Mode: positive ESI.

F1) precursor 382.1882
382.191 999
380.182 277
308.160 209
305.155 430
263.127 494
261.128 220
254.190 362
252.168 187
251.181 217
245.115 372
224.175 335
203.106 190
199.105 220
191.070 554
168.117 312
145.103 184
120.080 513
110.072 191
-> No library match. Formula: undetermined. Retention 257 s.

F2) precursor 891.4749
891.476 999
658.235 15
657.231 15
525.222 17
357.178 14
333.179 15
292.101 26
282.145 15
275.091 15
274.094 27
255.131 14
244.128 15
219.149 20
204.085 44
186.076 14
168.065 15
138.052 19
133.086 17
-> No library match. Formula: undetermined. Fragments with one fitting formula: 133.086 C6H13O3+. Commonly read as 133.086 (polyethylene glycol unit), though other structures fit. Retention 253 s.

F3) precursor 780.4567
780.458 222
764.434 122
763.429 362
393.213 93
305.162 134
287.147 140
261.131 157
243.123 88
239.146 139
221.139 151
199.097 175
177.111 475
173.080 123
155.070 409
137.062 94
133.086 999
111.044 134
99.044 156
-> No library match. Formula: undetermined. Precursor loses NH3 to 763.429. Fragments with one fitting formula: 99.044 C5H7O2+. Retention 262 s.

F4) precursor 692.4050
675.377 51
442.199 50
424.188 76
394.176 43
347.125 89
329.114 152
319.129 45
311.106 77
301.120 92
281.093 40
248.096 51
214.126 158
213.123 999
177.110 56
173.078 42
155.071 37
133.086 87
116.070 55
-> Tentative composition C30H62NO16+. This ion alone may not settle the call. Some main peaks are unassigned, so the spectrum may be mixed. Retention 252 s.

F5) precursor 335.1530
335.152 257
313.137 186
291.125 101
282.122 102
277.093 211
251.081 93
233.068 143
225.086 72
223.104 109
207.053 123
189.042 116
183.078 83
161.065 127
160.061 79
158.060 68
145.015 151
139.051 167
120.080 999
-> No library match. Formula: undetermined. Fragments with one fitting formula: 120.080 C8H10N+. Commonly read as 120.080 (phenylalanine immonium), though other structures fit. Retention 243 s.

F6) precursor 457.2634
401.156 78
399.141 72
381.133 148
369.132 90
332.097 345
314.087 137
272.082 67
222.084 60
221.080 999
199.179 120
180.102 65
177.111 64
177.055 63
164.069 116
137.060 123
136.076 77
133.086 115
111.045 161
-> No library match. Formula: undetermined. Fragments with one fitting formula: 137.060 C8H9O2+, 136.076 C8H10NO+. Retention 261 s.

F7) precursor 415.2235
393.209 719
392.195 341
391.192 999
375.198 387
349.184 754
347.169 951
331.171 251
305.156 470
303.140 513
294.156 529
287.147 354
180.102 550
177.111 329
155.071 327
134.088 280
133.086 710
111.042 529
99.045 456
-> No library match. Formula: undetermined. Fragments with one fitting formula: 155.071 C8H11O3+. Retention 268 s.

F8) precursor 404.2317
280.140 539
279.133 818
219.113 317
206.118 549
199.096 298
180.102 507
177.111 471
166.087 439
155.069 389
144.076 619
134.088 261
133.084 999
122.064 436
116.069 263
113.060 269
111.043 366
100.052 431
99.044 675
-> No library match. Formula: undetermined. Fragments with one fitting formula: 116.069 C5H10NO2+, 113.060 C6H9O2+, 99.044 C5H7O2+. Retention 268 s.

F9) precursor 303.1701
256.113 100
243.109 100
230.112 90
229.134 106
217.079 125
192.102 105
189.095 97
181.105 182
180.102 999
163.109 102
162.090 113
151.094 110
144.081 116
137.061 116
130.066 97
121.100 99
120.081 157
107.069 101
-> Tentative composition C17H23N2O3+. Retention 265 s.
Annotated peaks: m/z 229.134 C14H17N2O+ | m/z 192.102 C11H14NO2+ | m/z 180.102 C10H14NO2+ | m/z 162.090 C10H12NO+ | m/z 144.081 C10H10N+ | m/z 120.081 C8H10N+ | m/z 107.069 C4H11O3+

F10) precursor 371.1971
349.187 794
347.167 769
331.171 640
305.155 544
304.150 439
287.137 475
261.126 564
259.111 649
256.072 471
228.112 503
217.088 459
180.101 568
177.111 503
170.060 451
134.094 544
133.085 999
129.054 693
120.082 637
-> Tentative composition C21H27N2O4+. A better scan would help confirm this. Retention 257 s.
Annotated peaks: m/z 287.137 C16H19N2O3+ | m/z 261.126 C19H17O+ | m/z 259.111 C19H15O+ | m/z 256.072 C15H12O4+• | m/z 228.112 C15H16O2+• | m/z 180.101 C10H14NO2+ | m/z 170.060 C11H8NO+ | m/z 129.054 C6H9O3+

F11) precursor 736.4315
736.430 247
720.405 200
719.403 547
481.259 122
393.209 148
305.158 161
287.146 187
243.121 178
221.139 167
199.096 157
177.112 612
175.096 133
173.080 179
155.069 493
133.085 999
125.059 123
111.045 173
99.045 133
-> Tentative composition C32H66NO17+. Retention 255 s.
Annotated peaks: m/z 736.430 C32H66NO17+ (precursor) | m/z 719.403 C32H63O17+ | m/z 393.209 C18H33O9+ | m/z 305.158 C14H25O7+ | m/z 287.146 C14H23O6+ | m/z 243.121 C12H19O5+ | m/z 221.139 C10H21O5+ | m/z 199.096 C10H15O4+ | m/z 177.112 C8H17O4+ | m/z 175.096 C8H15O4+ | m/z 173.080 C8H13O4+ | m/z 155.069 C8H11O3+ | m/z 133.085 C6H13O3+ | m/z 125.059 C7H9O2+ | m/z 111.045 C6H7O2+ | m/z 99.045 C5H7O2+

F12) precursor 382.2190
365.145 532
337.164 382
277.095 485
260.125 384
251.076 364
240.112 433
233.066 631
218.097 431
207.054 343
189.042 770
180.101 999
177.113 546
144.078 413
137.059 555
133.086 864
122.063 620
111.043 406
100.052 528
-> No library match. Formula: undetermined. Fragments with one fitting formula: 133.086 C6H13O3+. Commonly read as 133.086 (polyethylene glycol unit), though other structures fit. Retention 263 s.

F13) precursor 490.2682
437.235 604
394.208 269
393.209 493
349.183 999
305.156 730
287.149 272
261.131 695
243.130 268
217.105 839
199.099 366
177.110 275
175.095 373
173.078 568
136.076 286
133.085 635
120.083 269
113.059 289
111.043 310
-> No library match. Formula: undetermined. Fragments with one fitting formula: 136.076 C8H10NO+. Commonly read as 136.076 (tyrosine immonium), though other structures fit. Retention 265 s.

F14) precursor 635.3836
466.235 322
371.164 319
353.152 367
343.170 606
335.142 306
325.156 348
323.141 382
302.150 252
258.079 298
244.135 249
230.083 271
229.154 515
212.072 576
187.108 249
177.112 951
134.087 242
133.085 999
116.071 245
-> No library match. Formula: undetermined. Fragments with one fitting formula: 116.071 C5H10NO2+. Retention 252 s.

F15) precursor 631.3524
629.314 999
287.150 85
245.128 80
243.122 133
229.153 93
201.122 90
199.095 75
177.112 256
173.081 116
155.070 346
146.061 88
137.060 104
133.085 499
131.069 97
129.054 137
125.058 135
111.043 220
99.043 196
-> Tentative composition C28H55O15+. Retention 242 s.
Annotated peaks: m/z 243.122 C12H19O5+ | m/z 199.095 C10H15O4+ | m/z 177.112 C8H17O4+ | m/z 173.081 C8H13O4+ | m/z 155.070 C8H11O3+ | m/z 137.060 C8H9O2+ | m/z 133.085 C6H13O3+ | m/z 131.069 C6H11O3+ | m/z 129.054 C6H9O3+ | m/z 111.043 C6H7O2+ | m/z 99.043 C5H7O2+
Structure candidates for C28H54O15 [M+H]+, most likely first: O=C(CCCCC(=O)OCCOCCOCCOCCOCCOCCO)OCCOCCOCCOCCOCCO (in silico) 15% | none of these 85%

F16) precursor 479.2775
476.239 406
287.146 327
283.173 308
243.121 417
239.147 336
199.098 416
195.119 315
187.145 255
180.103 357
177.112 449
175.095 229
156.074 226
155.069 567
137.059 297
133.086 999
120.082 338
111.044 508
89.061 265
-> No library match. Formula: undetermined. Fragments with one fitting formula: 133.086 C6H13O3+, 89.061 C4H9O2+. Commonly read as 133.086 (polyethylene glycol unit), 89.061 (polyethylene glycol unit), though other structures fit. Retention 266 s.

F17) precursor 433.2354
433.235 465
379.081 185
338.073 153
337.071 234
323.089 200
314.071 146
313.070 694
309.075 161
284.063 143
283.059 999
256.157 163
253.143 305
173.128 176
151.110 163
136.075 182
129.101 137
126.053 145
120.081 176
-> Tentative composition C20H37N2O6S+. A better scan would help confirm this. Some main peaks are unassigned, so the spectrum may be mixed. Retention 241 s.

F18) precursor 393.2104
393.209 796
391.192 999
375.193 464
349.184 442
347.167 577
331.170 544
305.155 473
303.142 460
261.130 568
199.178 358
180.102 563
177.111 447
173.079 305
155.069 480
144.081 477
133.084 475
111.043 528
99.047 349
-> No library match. Formula: undetermined. Precursor loses C2H6O to 347.167. Fragments with one fitting formula: 144.081 C10H10N+. Retention 263 s.

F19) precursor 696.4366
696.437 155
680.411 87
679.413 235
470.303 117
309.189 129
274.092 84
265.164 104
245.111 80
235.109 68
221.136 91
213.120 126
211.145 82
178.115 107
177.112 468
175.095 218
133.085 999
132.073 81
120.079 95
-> Tentatively HO-PEG15-OH, OCCOCCOCCOCCOCCOCCOCCOCCOCCOCCOCCOCCOCCOCCOCCO (C30H62O16, [M+NH4]+). Class: Organooxygen compounds. Retention 258 s.
Annotated peaks: m/z 696.437 C30H66NO16+ (precursor) | m/z 679.413 C30H63O16+ | m/z 309.189 C14H29O7+ | m/z 274.092 C11H16NO7+ | m/z 265.164 C12H25O6+ | m/z 235.109 C17H15O+ | m/z 221.136 C10H21O5+ | m/z 177.112 C8H17O4+ | m/z 175.095 C8H15O4+ | m/z 133.085 C6H13O3+
Structure candidates for C30H62O16 [M+NH4]+, most likely first: HO-PEG15-OH, OCCOCCOCCOCCOCCOCCOCCOCCOCCOCCOCCOCCOCCOCCOCCO 55% | none of these 45%

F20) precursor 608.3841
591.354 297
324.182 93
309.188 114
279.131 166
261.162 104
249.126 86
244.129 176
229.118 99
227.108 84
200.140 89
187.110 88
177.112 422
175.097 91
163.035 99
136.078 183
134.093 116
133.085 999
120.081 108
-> [M+NH4]+ of C26H54O14, probably HO-PEG13-OH, OCCOCCOCCOCCOCCOCCOCCOCCOCCOCCOCCOCCOCCO. Retention 245 s.
Annotated peaks: m/z 591.354 C26H55O14+ | m/z 324.182 C17H26NO5+ | m/z 309.188 C14H29O7+ | m/z 261.162 C20H21+ | m/z 249.126 C18H17O+ | m/z 187.110 C13H15O+ | m/z 177.112 C8H17O4+ | m/z 175.097 C8H15O4+ | m/z 133.085 C6H13O3+
Structure candidates for C26H54O14 [M+NH4]+, most likely first: HO-PEG13-OH, OCCOCCOCCOCCOCCOCCOCCOCCOCCOCCOCCOCCOCCO 78% | none of these 22%

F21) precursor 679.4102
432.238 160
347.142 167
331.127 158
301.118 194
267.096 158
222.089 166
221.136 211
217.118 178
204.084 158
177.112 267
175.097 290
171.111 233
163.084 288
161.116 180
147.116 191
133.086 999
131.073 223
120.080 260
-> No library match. Formula: undetermined. Fragments with one fitting formula: 147.116 C11H15+, 120.080 C8H10N+. Commonly read as 120.080 (phenylalanine immonium), though other structures fit. Retention 258 s.

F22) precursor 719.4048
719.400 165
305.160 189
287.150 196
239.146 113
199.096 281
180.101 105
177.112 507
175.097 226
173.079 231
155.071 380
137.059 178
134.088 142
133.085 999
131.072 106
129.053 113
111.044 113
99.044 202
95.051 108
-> Tentative composition C32H63O17+. This ion alone may not settle the call. Retention 256 s.
Annotated peaks: m/z 719.400 C32H63O17+ (precursor) | m/z 305.160 C14H25O7+ | m/z 199.096 C10H15O4+ | m/z 177.112 C8H17O4+ | m/z 175.097 C8H15O4+ | m/z 173.079 C8H13O4+ | m/z 137.059 C8H9O2+ | m/z 133.085 C6H13O3+ | m/z 129.053 C6H9O3+ | m/z 111.044 C6H7O2+ | m/z 99.044 C5H7O2+

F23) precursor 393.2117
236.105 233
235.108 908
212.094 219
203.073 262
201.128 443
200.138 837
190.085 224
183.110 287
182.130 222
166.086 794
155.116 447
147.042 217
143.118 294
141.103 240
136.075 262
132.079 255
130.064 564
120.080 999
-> Tentative composition C19H29N4O5+. Retention 240 s.
Annotated peaks: m/z 236.105 C16H14NO+ | m/z 235.108 C12H15N2O3+ | m/z 212.094 C13H12N2O+• | m/z 203.073 C15H9N+• | m/z 200.138 C9H18N3O2+ | m/z 190.085 C11H12NO2+ | m/z 166.086 C9H12NO2+ | m/z 155.116 C8H15N2O+ | m/z 147.042 C7H5N3O+• | m/z 143.118 C7H15N2O+ | m/z 141.103 C7H13N2O+ | m/z 136.075 C8H10NO+ | m/z 132.079 C9H10N+ | m/z 130.064 C9H8N+ | m/z 120.080 C8H10N+
Structure candidates for C19H28N4O5 [M+H]+, most likely first: Leu-Asn-Phe, CC(C)CC(N)C(=O)NC(CC(N)=O)C(=O)NC(Cc1ccccc1)C(=O)O 10% | Asn-Leu-Phe, CC(C)CC(NC(=O)C(N)CC(N)=O)C(=O)NC(Cc1ccccc1)C(=O)O 8% | Asn-Ile-Phe, CCC(C)C(NC(=O)C(N)CC(N)=O)C(=O)NC(Cc1ccccc1)C(=O)O 5% | Ile-Asn-Phe, CCC(C)C(N)C(=O)NC(CC(N)=O)C(=O)NC(Cc1ccccc1)C(=O)O 5% | Phe-Asn-Leu, CC(C)CC(NC(=O)C(CC(N)=O)NC(=O)C(N)Cc1ccccc1)C(=O)O 4% | none of these 68%

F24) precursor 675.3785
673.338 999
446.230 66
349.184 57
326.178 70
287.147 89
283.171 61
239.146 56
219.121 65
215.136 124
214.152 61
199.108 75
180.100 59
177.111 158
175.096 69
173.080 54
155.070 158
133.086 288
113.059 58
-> Tentative composition C30H59O16+. Retention 251 s.

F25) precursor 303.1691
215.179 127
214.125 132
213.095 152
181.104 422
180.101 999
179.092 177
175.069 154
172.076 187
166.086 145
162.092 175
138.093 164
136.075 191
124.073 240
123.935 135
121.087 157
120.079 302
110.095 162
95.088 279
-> Tentative composition C17H23N2O3+. A better scan would help confirm this. Some main peaks are unassigned, so the spectrum may be mixed. Retention 239 s.

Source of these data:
Organisms in the study include: Homo sapiens, Rattus norvegicus
Instrument: maXis
Preparation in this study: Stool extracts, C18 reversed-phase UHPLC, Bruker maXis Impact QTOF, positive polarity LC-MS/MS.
Material: stool
Method: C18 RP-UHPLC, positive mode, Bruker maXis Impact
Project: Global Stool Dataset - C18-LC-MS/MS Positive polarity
